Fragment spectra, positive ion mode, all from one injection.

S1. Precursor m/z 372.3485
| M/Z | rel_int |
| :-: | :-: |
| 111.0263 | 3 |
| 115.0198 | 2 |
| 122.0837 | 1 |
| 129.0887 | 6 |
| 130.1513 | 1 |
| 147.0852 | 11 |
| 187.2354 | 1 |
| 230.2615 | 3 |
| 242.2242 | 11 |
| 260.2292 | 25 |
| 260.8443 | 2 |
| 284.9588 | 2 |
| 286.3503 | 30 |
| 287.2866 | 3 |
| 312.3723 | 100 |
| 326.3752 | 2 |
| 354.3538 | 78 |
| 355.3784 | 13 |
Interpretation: Best ion formula, uncertain: C22H46NO3+. Some main peaks are unassigned, so the spectrum may be mixed. Elutes at 770 s.

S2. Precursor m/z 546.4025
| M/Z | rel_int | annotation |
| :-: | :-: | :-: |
| 103.1243 | 5 |  |
| 121.0652 | 26 | C8H9O+ |
| 125.0626 | 6 |  |
| 133.0864 | 100 |  |
| 143.0740 | 5 |  |
| 147.0800 | 11 | C10H11O+ |
| 154.9154 | 6 |  |
| 165.0913 | 41 | C10H13O2+ |
| 177.1130 | 26 |  |
| 204.1210 | 5 |  |
| 209.1176 | 24 | C12H17O3+ |
| 247.2064 | 42 | C17H27O+ |
| 269.9944 | 5 |  |
| 288.7357 | 5 |  |
| 289.2516 | 5 |  |
| 289.8325 | 5 |  |
| 291.2334 | 69 | C19H31O2+ |
| 294.7151 | 6 |  |
| 315.1782 | 6 |  |
| 341.1697 | 5 |  |
| 358.1630 | 6 |  |
| 363.0176 | 5 |  |
| 393.8415 | 5 |  |
| 403.2343 | 18 | C20H35O8+ |
| 468.2958 | 6 |  |
| 493.7519 | 6 |  |
| 494.7760 | 6 |  |
| 520.6192 | 6 |  |
Interpretation: Tentatively CCCCCCCCCc1ccc(OCCOCCOCCOCCOCCOCCOCCO)cc1 or a related isomer (C29H52O8, [M+NH4]+). Elutes at 808 s.
Structure candidates for C29H52O8 [M+NH4]+, most likely first: CCCCCCCCCc1ccc(OCCOCCOCCOCCOCCOCCOCCO)cc1: 21%; CCCCCCC(C)(C)c1ccc(OCCOCCOCCOCCOCCOCCOCCO)cc1: 17%; none of these: 62%

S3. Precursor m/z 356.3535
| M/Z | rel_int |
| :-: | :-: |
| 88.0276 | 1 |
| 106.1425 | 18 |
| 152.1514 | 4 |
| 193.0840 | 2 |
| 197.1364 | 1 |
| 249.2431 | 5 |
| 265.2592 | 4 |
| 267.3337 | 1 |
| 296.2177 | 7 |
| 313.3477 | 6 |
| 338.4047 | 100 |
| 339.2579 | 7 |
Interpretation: Composition C22H46NO2+; not identified further. Some main peaks are unassigned, so the spectrum may be mixed. Elutes at 782 s.

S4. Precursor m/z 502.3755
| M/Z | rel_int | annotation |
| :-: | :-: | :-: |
| 97.9867 | 5 |  |
| 100.0037 | 6 |  |
| 104.1146 | 6 |  |
| 121.0651 | 38 | C8H9O+ |
| 126.1451 | 6 |  |
| 133.0864 | 100 |  |
| 147.0808 | 10 | C10H11O+ |
| 165.0919 | 48 | C10H13O2+ |
| 177.1128 | 23 |  |
| 209.1184 | 25 | C12H17O3+ |
| 225.0305 | 7 |  |
| 239.1772 | 6 |  |
| 243.1323 | 7 |  |
| 247.2068 | 47 | C17H27O+ |
| 271.1549 | 7 | C14H23O5+ |
| 291.2329 | 62 |  |
| 300.3666 | 6 |  |
| 306.1622 | 6 |  |
| 315.1814 | 11 | C16H27O6+ |
| 321.2355 | 9 |  |
| 359.2063 | 44 | C18H31O7+ |
| 380.8681 | 6 |  |
| 406.3591 | 6 |  |
| 431.9695 | 6 |  |
| 463.0010 | 6 |  |
| 469.2982 | 6 |  |
Interpretation: Tentatively CCCCCCCCCc1ccc(OCCOCCOCCOCCOCCOCCO)cc1 or a related isomer (C27H48O7, [M+NH4]+). Elutes at 806 s.
Structure candidates for C27H48O7 [M+NH4]+, most likely first: CCCCCCCCCc1ccc(OCCOCCOCCOCCOCCOCCO)cc1: 37%; CCCCCCC(C)(C)c1ccc(OCCOCCOCCOCCOCCOCCO)cc1: 29%; CCC(C)CCC(CC)c1ccc(OCCOCCOCCOCCOCCOCCO)cc1: 4%; none of these: 30%

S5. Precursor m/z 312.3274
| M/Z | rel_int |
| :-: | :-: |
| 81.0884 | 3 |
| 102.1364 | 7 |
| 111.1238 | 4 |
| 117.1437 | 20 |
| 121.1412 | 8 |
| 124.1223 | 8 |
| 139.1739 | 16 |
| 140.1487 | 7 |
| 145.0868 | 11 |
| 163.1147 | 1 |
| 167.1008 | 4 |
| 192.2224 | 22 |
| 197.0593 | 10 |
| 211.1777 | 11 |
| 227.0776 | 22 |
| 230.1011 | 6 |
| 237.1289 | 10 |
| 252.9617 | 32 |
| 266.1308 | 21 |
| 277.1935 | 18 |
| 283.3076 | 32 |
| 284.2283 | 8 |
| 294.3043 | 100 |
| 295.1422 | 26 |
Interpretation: Best ion formula, uncertain: C20H42NO+. A better scan would help confirm this. Some main peaks are unassigned, so the spectrum may be mixed. Elutes at 818 s.

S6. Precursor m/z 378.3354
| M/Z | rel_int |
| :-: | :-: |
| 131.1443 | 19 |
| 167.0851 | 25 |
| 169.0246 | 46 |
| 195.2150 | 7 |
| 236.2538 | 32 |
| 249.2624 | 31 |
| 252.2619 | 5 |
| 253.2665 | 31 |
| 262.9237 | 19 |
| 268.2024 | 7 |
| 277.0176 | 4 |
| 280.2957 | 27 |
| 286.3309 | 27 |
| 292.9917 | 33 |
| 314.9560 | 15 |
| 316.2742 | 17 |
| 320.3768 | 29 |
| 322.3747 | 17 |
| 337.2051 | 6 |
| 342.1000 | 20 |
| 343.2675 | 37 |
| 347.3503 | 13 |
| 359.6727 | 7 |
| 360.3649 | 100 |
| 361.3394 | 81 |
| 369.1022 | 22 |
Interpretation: Composition C22H45NNaO2+; not identified further. This ion alone may not settle the call. Some main peaks are unassigned, so the spectrum may be mixed. Elutes at 804 s.

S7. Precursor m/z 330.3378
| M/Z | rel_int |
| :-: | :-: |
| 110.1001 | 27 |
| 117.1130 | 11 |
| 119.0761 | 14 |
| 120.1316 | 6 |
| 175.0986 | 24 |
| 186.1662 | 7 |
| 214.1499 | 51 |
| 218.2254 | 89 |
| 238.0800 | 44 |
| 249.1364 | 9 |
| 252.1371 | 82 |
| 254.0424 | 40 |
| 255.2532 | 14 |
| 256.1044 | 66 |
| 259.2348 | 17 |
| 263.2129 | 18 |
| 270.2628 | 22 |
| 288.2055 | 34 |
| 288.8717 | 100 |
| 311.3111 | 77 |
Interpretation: Best ion formula, uncertain: C20H44NO2+. Some main peaks are unassigned, so the spectrum may be mixed. Elutes at 797 s.

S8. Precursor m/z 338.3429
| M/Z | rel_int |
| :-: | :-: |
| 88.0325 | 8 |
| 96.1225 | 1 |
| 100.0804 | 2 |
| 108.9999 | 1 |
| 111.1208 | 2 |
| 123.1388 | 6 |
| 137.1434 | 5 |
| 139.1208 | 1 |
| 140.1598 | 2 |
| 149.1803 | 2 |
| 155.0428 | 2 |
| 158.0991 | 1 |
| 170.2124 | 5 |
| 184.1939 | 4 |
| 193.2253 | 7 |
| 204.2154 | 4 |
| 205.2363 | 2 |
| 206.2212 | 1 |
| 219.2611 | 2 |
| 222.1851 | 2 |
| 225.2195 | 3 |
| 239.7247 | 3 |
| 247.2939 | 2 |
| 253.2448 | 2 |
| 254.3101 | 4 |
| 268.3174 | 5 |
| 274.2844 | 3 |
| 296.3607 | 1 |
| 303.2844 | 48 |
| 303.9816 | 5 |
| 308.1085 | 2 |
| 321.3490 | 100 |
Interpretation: Best ion formula, uncertain: C22H44NO+. A better scan would help confirm this. Some main peaks are unassigned, so the spectrum may be mixed. Elutes at 768 s.

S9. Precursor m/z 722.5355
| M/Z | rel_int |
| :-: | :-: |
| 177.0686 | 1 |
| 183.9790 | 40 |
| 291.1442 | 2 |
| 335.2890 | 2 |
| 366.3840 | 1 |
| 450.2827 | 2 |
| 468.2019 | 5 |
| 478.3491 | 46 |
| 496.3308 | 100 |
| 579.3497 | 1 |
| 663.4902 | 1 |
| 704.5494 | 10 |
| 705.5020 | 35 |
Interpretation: Best ion formula, uncertain: C38H77NO9P+. A better scan would help confirm this. Elutes at 788 s.

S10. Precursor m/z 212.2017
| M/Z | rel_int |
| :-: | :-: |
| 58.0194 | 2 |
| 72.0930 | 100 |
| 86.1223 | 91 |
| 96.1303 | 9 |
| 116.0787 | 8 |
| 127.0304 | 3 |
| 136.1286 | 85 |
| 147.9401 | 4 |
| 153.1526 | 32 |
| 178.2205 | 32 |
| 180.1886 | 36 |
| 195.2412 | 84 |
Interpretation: Composition C13H26NO+; not identified further. Some main peaks are unassigned, so the spectrum may be mixed. Elutes at 811 s.

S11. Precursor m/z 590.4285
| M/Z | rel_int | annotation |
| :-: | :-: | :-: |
| 121.0658 | 23 | C8H9O+ |
| 133.0863 | 100 |  |
| 138.9752 | 7 |  |
| 145.8333 | 6 |  |
| 146.1005 | 6 |  |
| 147.0816 | 11 | C10H11O+ |
| 165.0912 | 31 | C10H13O2+ |
| 173.8208 | 6 |  |
| 177.1128 | 29 |  |
| 188.8432 | 7 |  |
| 197.1017 | 6 | C7H17O6+ |
| 209.0540 | 10 |  |
| 209.1183 | 12 | C12H17O3+ |
| 247.2071 | 42 | C17H27O+ |
| 268.1833 | 5 |  |
| 291.2339 | 70 | C19H31O2+ |
| 322.3877 | 6 |  |
| 335.2591 | 6 |  |
| 424.9810 | 6 |  |
| 466.0676 | 6 |  |
| 524.6737 | 6 |  |
| 536.0668 | 7 |  |
| 565.8495 | 6 |  |
Interpretation: Tentatively CCCCCCCCCc1ccc(OCCOCCOCCOCCOCCOCCOCCOCCO)cc1 or a related isomer (C31H56O9, [M+NH4]+). Elutes at 805 s.
Structure candidates for C31H56O9 [M+NH4]+, most likely first: CCCCCCCCCc1ccc(OCCOCCOCCOCCOCCOCCOCCOCCO)cc1: 33%; CCC(C)CCC(CC)c1ccc(OCCOCCOCCOCCOCCOCCOCCOCCO)cc1: 4%; CCCCCCC(C)(C)c1ccc(OCCOCCOCCOCCOCCOCCOCCOCCO)cc1: 4%; CCCCC(CCCC)c1ccc(OCCOCCOCCOCCOCCOCCOCCOCCO)cc1: 3%; none of these: 56%

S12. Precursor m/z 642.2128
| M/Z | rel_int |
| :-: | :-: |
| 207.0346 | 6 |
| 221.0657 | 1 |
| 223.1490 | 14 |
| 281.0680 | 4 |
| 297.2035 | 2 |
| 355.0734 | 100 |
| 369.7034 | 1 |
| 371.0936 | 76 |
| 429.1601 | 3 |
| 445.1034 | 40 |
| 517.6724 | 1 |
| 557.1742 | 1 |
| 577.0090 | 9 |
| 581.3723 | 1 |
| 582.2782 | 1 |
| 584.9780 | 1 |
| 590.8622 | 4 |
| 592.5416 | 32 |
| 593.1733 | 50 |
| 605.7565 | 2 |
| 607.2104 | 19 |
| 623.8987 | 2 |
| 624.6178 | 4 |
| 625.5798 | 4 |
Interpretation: Likely siloxane background ion. A better scan would help confirm this. Elutes at 795 s.

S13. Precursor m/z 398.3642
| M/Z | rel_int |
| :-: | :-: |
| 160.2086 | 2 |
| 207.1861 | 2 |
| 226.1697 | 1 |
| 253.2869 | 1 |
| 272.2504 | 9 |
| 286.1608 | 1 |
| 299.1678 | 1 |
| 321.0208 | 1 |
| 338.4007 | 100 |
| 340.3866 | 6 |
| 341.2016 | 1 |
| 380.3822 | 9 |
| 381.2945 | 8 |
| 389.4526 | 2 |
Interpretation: Composition C24H48NO3+; not identified further. A better scan would help confirm this. Some main peaks are unassigned, so the spectrum may be mixed. Elutes at 816 s.

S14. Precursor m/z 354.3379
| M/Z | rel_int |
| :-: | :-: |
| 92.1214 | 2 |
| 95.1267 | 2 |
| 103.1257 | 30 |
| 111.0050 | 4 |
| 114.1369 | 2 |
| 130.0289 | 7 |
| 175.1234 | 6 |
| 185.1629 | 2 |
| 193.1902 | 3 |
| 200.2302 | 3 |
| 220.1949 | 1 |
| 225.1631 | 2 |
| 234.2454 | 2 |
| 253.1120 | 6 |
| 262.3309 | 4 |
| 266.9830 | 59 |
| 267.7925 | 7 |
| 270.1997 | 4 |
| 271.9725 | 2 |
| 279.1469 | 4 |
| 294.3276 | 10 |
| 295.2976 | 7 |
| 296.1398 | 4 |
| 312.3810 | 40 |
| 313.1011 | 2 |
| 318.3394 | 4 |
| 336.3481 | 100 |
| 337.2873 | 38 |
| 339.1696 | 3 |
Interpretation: Best ion formula, uncertain: C22H44NO2+. Some main peaks are unassigned, so the spectrum may be mixed. Elutes at 800 s.

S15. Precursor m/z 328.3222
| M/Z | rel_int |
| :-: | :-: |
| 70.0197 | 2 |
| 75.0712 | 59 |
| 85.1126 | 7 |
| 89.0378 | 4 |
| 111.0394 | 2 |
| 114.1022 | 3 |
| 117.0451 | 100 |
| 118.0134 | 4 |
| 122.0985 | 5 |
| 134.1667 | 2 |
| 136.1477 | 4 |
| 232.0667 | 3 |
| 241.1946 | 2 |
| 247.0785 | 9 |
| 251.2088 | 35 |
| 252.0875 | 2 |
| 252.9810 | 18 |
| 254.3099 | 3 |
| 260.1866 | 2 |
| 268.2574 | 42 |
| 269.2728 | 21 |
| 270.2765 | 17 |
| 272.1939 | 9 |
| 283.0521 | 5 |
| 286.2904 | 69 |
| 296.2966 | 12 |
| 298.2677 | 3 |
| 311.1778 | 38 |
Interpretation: Best ion formula, uncertain: C20H42NO2+. Some main peaks are unassigned, so the spectrum may be mixed. Elutes at 803 s.

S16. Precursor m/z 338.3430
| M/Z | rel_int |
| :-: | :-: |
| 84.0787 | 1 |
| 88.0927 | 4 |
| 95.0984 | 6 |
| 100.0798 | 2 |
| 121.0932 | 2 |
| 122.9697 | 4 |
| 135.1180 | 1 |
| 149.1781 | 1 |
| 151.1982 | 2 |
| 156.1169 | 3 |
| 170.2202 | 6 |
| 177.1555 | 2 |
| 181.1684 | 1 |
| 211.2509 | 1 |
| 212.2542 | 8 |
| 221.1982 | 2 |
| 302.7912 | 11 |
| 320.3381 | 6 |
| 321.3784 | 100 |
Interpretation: Composition C22H44NO+; not identified further. A better scan would help confirm this. Some main peaks are unassigned, so the spectrum may be mixed. Elutes at 802 s.

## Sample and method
Sample origin: Homo sapiens
Acquired on: LTQ Orbitrap Velos
Material: cells
Treatment: viral protein NSP10 plasmid
Time: 48 h
Strain: HEK293T
Project: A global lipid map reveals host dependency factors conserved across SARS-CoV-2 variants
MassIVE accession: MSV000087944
